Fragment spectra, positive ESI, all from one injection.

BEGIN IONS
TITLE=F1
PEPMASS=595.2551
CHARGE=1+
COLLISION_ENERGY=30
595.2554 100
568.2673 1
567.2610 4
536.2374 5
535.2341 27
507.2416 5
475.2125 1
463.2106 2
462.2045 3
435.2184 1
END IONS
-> Precursor loses CO to 567.2610, C2H4O2 to 535.2341. Retention time: 4.8 min.

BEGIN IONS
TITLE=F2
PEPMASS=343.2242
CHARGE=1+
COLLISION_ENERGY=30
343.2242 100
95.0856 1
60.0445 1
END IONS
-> Composition C20H32NaO3+; not identified further. Another ion of the same compound would help confirm this. Retention time: 4.8 min.

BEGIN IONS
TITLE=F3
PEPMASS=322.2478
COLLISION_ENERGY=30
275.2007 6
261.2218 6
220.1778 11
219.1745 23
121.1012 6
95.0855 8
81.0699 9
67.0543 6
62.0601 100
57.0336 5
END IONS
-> Fragments with one fitting formula: 121.1012 C9H13+, 95.0855 C7H11+, 81.0699 C6H9+, 67.0543 C5H7+, 62.0601 C2H8NO+, 57.0336 C3H5O+. Tentative formulas, best first: C18H32N3O2+, score 0.12. The spectrum may be mixed. Retention time: 4.8 min.

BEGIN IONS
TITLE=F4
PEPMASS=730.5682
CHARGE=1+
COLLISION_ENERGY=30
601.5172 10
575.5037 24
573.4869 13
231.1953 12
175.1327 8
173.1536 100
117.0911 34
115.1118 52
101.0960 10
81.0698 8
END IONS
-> Tentative composition C37H80NO12+. Confidence 0.56. Retention time: 4.8 min.
Peak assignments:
- 81.0698 = C6H9+
- 101.0960 = C6H13O+
- 115.1118 = C7H15O+
- 117.0911 = C6H13O2+
- 173.1536 = C10H21O2+
- 175.1327 = C9H19O3+
- 231.1953 = C13H27O3+

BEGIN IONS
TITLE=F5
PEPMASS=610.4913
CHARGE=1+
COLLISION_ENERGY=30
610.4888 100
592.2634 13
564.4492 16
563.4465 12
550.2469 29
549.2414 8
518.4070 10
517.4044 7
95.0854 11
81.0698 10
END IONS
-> Precursor loses C2H6O to 564.4492. Fragments with one fitting formula: 95.0854 C7H11+, 81.0698 C6H9+. Retention time: 4.8 min.

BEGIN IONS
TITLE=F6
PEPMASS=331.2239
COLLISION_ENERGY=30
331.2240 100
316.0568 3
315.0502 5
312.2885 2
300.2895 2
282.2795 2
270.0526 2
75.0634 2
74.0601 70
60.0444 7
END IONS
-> Composition C19H32NaO3+; not identified further. Another ion of the same compound would help confirm this. Retention time: 4.8 min.

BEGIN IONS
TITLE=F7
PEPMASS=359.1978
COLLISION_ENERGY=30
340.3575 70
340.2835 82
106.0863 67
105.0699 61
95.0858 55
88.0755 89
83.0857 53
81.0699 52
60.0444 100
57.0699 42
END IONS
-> Fragments with one fitting formula: 106.0863 C4H12NO2+, 105.0699 C8H9+, 95.0858 C7H11+, 88.0755 C4H10NO+, 83.0857 C6H11+, 81.0699 C6H9+, 60.0444 C2H6NO+, 57.0699 C4H9+. Retention time: 4.8 min.

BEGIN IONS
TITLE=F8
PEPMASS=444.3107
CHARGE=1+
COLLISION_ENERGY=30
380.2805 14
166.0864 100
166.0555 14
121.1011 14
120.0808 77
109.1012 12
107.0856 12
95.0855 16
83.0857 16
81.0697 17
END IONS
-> Probably FA 18:2 amide of tyrosine, C27H41NO4, as [M+H]+. Confidence 0.84. Retention time: 4.8 min.
Peak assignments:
- 81.0697 = C6H9+
- 83.0857 = C6H11+
- 95.0855 = C7H11+
- 107.0856 = C8H11+
- 109.1012 = C8H13+
- 120.0808 = C8H10N+
- 121.1011 = C9H13+
- 166.0864 = C9H12NO2+
- 380.2805 = C22H38NO4+

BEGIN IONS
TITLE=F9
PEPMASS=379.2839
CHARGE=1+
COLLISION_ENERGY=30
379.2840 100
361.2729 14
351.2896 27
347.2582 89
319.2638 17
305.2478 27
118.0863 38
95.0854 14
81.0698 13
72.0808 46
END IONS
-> Composition C23H39O4+; not identified further. This scan alone may not settle the call. Confidence 0.97. Retention time: 4.8 min.
Peak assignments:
- 81.0698 = C6H9+
- 95.0854 = C7H11+
- 305.2478 = C20H33O2+
- 319.2638 = C21H35O2+
- 347.2582 = C22H35O3+
- 351.2896 = C22H39O3+
- 361.2729 = C23H37O3+
- 379.2840 = C23H39O4+ (precursor)

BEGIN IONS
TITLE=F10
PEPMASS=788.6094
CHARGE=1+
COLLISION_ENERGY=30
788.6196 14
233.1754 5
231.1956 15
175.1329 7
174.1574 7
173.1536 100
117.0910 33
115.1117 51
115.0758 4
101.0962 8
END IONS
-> C40H86NO13+; most likely C40H82O13 as [M+NH4]+. No structure assigned. Likely class: Organooxygen compounds. Confidence 0.87. Retention time: 4.8 min.
Ranked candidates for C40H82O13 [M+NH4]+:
- CCCCOCC(C)OCC(C)OCC(C)OCC(C)OCC(C)OCC(C)OCC(C)OCC(C)OCC(C)OCC(C)OCC(C)OCC(C)O, p=49%
- CCCCOC(C)COC(C)COC(C)COC(C)COC(C)COC(C)COC(C)COC(C)COC(C)COC(C)COC(C)COC(C)CO, p=15%
- something else, p=36%
Peak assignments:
- 101.0962 = C6H13O+
- 115.0758 = C6H11O2+
- 115.1117 = C7H15O+
- 117.0910 = C6H13O2+
- 173.1536 = C10H21O2+
- 175.1329 = C9H19O3+
- 231.1956 = C13H27O3+
- 233.1754 = C12H25O4+

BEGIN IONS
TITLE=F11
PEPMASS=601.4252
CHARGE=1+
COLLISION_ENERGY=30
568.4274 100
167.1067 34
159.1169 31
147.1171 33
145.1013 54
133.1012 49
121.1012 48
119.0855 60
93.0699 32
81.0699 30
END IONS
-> Composition C40H57O4+; not identified further. Likely class: Prenol lipids. Confidence 1.00. Retention time: 4.8 min.
Peak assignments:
- 81.0699 = C6H9+
- 93.0699 = C7H9+
- 119.0855 = C9H11+
- 121.1012 = C9H13+
- 133.1012 = C10H13+
- 145.1013 = C11H13+
- 147.1171 = C11H15+
- 159.1169 = C12H15+
- 167.1067 = C10H15O2+

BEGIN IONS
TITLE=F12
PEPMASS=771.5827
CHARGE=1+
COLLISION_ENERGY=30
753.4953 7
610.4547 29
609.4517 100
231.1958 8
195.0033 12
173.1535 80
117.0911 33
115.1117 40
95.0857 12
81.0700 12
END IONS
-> Tentative composition C40H83O13+. Another ion of the same compound would help confirm this. Confidence 0.86. Retention time: 4.8 min.
Peak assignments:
- 81.0700 = C6H9+
- 95.0857 = C7H11+
- 115.1117 = C7H15O+
- 117.0911 = C6H13O2+
- 173.1535 = C10H21O2+
- 231.1958 = C13H27O3+

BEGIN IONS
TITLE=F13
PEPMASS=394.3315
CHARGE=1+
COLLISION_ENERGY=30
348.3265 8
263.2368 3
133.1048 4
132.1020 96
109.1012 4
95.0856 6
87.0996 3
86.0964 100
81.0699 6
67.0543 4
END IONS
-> A weak lead: FA 18:2 amide of leucine, C24H43NO3, [M+H]+. Confidence 0.64. Retention time: 4.8 min.
Peak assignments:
- 81.0699 = C6H9+
- 86.0964 = C5H12N+
- 95.0856 = C7H11+
- 109.1012 = C8H13+
- 132.1020 = C6H14NO2+
- 348.3265 = C23H42NO+

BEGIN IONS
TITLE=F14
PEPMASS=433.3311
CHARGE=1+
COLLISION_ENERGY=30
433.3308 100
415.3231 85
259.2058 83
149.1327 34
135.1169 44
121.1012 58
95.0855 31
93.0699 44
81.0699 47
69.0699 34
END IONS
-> Composition C27H45O4+; not identified further. Confidence 0.95. Retention time: 4.9 min.
Peak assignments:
- 69.0699 = C5H9+
- 81.0699 = C6H9+
- 93.0699 = C7H9+
- 95.0855 = C7H11+
- 121.1012 = C9H13+
- 135.1169 = C10H15+
- 149.1327 = C11H17+
- 259.2058 = C18H27O+
- 433.3308 = C27H45O4+ (precursor)

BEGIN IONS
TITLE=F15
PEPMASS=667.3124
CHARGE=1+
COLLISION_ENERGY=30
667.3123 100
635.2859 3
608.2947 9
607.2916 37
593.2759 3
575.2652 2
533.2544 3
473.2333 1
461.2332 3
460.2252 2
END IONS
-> C38H43N4O7+; most likely C38H42N4O7 as [M+H]+. No structure assigned. Likely class: Tetrapyrroles and derivatives. Confidence 0.72. Retention time: 4.9 min.
Peak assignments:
- 575.2652 = C35H35N4O4+
- 593.2759 = C35H37N4O5+
- 607.2916 = C36H39N4O5+
- 635.2859 = C37H39N4O6+
- 667.3123 = C38H43N4O7+ (precursor)

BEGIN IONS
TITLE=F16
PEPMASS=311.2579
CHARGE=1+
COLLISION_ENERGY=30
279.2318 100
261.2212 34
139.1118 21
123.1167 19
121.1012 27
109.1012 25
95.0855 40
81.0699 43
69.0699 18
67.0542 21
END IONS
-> Probably FA 18:2;O methyl ester, C19H34O3, as [M+H]+. Confidence 0.79. Retention time: 4.9 min.
Peak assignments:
- 67.0542 = C5H7+
- 69.0699 = C5H9+
- 81.0699 = C6H9+
- 95.0855 = C7H11+
- 109.1012 = C8H13+
- 121.1012 = C9H13+
- 123.1167 = C9H15+
- 139.1118 = C9H15O+
- 261.2212 = C18H29O+
- 279.2318 = C18H31O2+

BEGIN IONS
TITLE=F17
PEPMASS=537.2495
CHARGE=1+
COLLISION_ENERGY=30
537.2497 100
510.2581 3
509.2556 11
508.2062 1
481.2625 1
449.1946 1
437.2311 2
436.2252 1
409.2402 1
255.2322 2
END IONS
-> Precursor loses CO to 509.2556. Retention time: 4.9 min.

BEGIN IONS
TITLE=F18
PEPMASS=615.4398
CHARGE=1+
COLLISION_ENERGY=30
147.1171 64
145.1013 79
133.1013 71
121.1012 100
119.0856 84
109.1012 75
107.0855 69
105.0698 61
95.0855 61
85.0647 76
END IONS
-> Tentative composition C41H59O4+. Confidence 0.64. Retention time: 4.9 min.
Peak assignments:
- 85.0647 = C5H9O+
- 95.0855 = C7H11+
- 105.0698 = C8H9+
- 107.0855 = C8H11+
- 109.1012 = C8H13+
- 119.0856 = C9H11+
- 121.1012 = C9H13+
- 133.1013 = C10H13+
- 145.1013 = C11H13+
- 147.1171 = C11H15+

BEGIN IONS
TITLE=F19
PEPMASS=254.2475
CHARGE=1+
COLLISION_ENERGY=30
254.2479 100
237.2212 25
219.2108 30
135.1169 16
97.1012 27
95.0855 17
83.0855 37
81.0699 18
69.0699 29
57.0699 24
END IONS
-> C16H32NO+; most likely C16H31NO as [M+H]+. No structure assigned. Likely class: Fatty Acyls. Confidence 0.75. Retention time: 4.9 min.
Peak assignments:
- 57.0699 = C4H9+
- 69.0699 = C5H9+
- 81.0699 = C6H9+
- 83.0855 = C6H11+
- 95.0855 = C7H11+
- 97.1012 = C7H13+
- 135.1169 = C10H15+
- 219.2108 = C16H27+
- 237.2212 = C16H29O+
- 254.2479 = C16H32NO+ (precursor)

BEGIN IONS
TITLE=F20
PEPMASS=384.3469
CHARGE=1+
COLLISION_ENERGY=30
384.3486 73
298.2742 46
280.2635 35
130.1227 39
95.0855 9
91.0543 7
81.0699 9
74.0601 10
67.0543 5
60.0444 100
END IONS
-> A weak lead: Cer 23:1;O2, C23H45NO3, [M+H]+. Confidence 0.53. Retention time: 4.9 min.
Peak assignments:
- 60.0444 = C2H6NO+
- 67.0543 = C5H7+
- 74.0601 = C3H8NO+
- 81.0699 = C6H9+
- 91.0543 = C7H7+
- 95.0855 = C7H11+
- 130.1227 = C7H16NO+
- 280.2635 = C18H34NO+
- 298.2742 = C18H36NO2+
- 384.3486 = C23H46NO3+ (precursor)

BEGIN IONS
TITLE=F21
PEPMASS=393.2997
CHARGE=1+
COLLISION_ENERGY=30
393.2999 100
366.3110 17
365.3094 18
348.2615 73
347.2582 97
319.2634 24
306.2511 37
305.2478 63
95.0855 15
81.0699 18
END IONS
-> Precursor loses C2H6O to 347.2582. Fragments with one fitting formula: 95.0855 C7H11+, 81.0699 C6H9+. Retention time: 4.9 min.

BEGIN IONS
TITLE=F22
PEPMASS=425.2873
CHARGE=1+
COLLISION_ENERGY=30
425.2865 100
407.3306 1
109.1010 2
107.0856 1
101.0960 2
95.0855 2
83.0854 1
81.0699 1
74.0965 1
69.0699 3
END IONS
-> Fragments with one fitting formula: 109.1010 C8H13+, 107.0856 C8H11+, 101.0960 C6H13O+, 95.0855 C7H11+, 83.0854 C6H11+, 81.0699 C6H9+, 74.0965 C4H12N+, 69.0699 C5H9+. Retention time: 4.9 min.

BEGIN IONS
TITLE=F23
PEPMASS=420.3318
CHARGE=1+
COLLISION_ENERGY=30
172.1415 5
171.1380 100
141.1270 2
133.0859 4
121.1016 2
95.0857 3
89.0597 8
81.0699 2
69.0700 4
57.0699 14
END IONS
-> [M+NH4]+ of C22H42O6, probably Triethylene glycol bis(2-ethylhexanoate), CCCCC(CC)C(=O)OCCOCCOCCOC(=O)C(CC)CCCC. Confidence 0.83. Retention time: 5.0 min.
Ranked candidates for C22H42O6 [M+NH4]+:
- Triethylene glycol bis(2-ethylhexanoate), CCCCC(CC)C(=O)OCCOCCOCCOC(=O)C(CC)CCCC, p=83%
- something else, p=17%
Peak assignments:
- 57.0699 = C4H9+
- 171.1380 = C10H19O2+

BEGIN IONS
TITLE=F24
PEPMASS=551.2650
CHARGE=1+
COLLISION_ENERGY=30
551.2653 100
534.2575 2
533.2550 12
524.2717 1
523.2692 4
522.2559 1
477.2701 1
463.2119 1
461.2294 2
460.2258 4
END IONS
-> C33H35N4O4+; most likely C33H34N4O4 as [M+H]+. No structure assigned. Likely class: Tetrapyrroles and derivatives. This scan alone may not settle the call. Confidence 0.75. Retention time: 5.0 min.
Peak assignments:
- 463.2119 = C29H27N4O2+
- 523.2692 = C32H35N4O3+
- 533.2550 = C33H33N4O3+
- 551.2653 = C33H35N4O4+ (precursor)

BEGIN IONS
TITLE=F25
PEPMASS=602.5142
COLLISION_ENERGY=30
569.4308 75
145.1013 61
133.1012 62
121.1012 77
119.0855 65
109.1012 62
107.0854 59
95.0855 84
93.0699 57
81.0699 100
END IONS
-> A weak lead: FA 18:3 methyl ester, C19H32O2, [2M+NH4]+. Another ion of the same compound would help confirm this. Confidence 0.65. Retention time: 5.0 min.
Peak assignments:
- 81.0699 = C6H9+
- 93.0699 = C7H9+
- 95.0855 = C7H11+
- 107.0854 = C8H11+
- 109.1012 = C8H13+
- 119.0855 = C9H11+
- 121.1012 = C9H13+
- 133.1012 = C10H13+
- 145.1013 = C11H13+

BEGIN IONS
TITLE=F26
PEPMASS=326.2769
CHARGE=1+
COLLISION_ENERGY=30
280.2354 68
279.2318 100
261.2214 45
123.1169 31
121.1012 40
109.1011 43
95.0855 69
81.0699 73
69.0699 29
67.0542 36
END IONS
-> Composition C20H37O3+; not identified further. What was isolated is the M+1 isotope of that ion. Confidence 0.95. Retention time: 5.0 min.

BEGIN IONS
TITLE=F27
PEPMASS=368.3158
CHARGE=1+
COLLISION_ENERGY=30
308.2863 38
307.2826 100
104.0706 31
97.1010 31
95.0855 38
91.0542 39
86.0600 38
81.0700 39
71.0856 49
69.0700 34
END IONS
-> Composition C22H42NO3+; not identified further. This scan alone may not settle the call. Confidence 0.97. Retention time: 5.0 min.
Peak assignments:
- 69.0700 = C5H9+
- 71.0856 = C5H11+
- 81.0700 = C6H9+
- 91.0542 = C7H7+
- 95.0855 = C7H11+
- 97.1010 = C7H13+

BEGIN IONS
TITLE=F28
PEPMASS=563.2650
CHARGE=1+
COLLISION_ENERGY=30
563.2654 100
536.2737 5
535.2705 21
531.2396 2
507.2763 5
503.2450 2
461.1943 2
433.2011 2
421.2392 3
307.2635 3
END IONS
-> Tentative composition C34H35N4O4+. Confidence 0.51. Retention time: 5.0 min.
Peak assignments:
- 433.2011 = C28H25N4O+
- 503.2450 = C32H31N4O2+
- 507.2763 = C32H35N4O2+
- 531.2396 = C33H31N4O3+
- 535.2705 = C33H35N4O3+
- 563.2654 = C34H35N4O4+ (precursor)

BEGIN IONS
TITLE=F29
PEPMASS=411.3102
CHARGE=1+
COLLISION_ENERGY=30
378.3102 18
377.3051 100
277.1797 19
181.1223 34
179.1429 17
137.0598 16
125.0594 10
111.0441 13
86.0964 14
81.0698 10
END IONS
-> Fragments with one fitting formula: 111.0441 C6H7O2+, 86.0964 C5H12N+, 81.0698 C6H9+. Retention time: 5.0 min.

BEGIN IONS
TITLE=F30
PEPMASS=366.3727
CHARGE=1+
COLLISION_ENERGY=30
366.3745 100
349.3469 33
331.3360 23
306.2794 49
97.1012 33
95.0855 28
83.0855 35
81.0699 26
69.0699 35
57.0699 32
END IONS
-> Composition C24H48NO+; not identified further. Likely class: Fatty Acyls. Confidence 1.00. Retention time: 5.0 min.
Peak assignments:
- 57.0699 = C4H9+
- 69.0699 = C5H9+
- 81.0699 = C6H9+
- 83.0855 = C6H11+
- 95.0855 = C7H11+
- 97.1012 = C7H13+
- 331.3360 = C24H43+
- 349.3469 = C24H45O+
- 366.3745 = C24H48NO+ (precursor)

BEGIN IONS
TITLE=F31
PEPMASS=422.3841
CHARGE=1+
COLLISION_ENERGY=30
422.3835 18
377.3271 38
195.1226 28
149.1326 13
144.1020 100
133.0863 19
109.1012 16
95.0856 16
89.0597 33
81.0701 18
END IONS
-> Tentative composition C23H52NO5+. The call may need more than this one scan. Confidence 0.71. Retention time: 5.0 min.
Peak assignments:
- 81.0701 = C6H9+
- 95.0856 = C7H11+
- 109.1012 = C8H13+
- 149.1326 = C11H17+
- 195.1226 = C8H19O5+
- 377.3271 = C21H45O5+
- 422.3835 = C23H52NO5+ (precursor)

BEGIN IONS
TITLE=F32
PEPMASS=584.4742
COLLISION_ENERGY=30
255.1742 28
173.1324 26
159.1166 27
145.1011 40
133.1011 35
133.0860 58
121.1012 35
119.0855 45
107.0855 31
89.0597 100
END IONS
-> Fragments with one fitting formula: 173.1324 C13H17+, 159.1166 C12H15+, 145.1011 C11H13+, 133.1011 C10H13+, 133.0860 C6H13O3+, 121.1012 C9H13+, 119.0855 C9H11+, 107.0855 C8H11+, 89.0597 C4H9O2+. Commonly read as 133.0860 (polyethylene glycol unit), 89.0597 (polyethylene glycol unit), though other structures fit. The spectrum may be mixed. Retention time: 5.0 min.

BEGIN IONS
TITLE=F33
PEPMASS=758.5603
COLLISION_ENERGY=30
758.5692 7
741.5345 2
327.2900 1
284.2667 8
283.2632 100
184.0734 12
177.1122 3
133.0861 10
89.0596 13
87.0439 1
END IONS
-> Likely CCCCCCCCCCCCCCCC(=O)OCCOCCOCCOCCOCCOCCOCCOCCOCCOCCOCCO or a close isomer (C38H76O13, [M+NH4]+). Confidence 0.74. Retention time: 5.0 min.
Ranked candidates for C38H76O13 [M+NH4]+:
- CCCCCCCCCCCCCCCC(=O)OCCOCCOCCOCCOCCOCCOCCOCCOCCOCCOCCO, p=74%
- something else, p=26%
Peak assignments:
- 89.0596 = C4H9O2+
- 133.0861 = C6H13O3+
- 184.0734 = C9H12O4+•
- 283.2632 = C18H35O2+
- 758.5692 = C38H80NO13+ (precursor)

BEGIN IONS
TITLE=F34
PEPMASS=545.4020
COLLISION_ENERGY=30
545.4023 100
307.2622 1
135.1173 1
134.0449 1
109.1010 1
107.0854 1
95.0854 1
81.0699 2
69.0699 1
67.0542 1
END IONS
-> Tentatively CCCCCCCCCCCCCCOCCOCCOCCOCCOCCOCCOCCO or a related isomer (C28H58O8, [M+Na]+). Likely class: Organooxygen compounds. Another ion of the same compound would help confirm this. Confidence 0.50. Retention time: 5.1 min.
Peak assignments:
- 67.0542 = C5H7+
- 69.0699 = C5H9+
- 81.0699 = C6H9+
- 95.0854 = C7H11+
- 107.0854 = C8H11+
- 109.1010 = C8H13+
- 135.1173 = C10H15+
- 545.4023 = C28H58NaO8+ (precursor)

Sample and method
Organism or sample type: Medicago sativa (alfalfa silage)
MS platform: Thermo Orbitrap Exploris 120
This injection: method: positive mode; treatment: no inoculation (water spray control); material: alfalfa silage; chromatography: Reversed phase; Phenomenex Kinetex HILIC (50 x 2.1 mm, 2.6 μm); factor: No inoculation; sample source: CK Silage
Title: Silage-derived flavonoids reprogram rumen microbiota to improve milk fat synthesis via rumen-mammary gland axis
Repository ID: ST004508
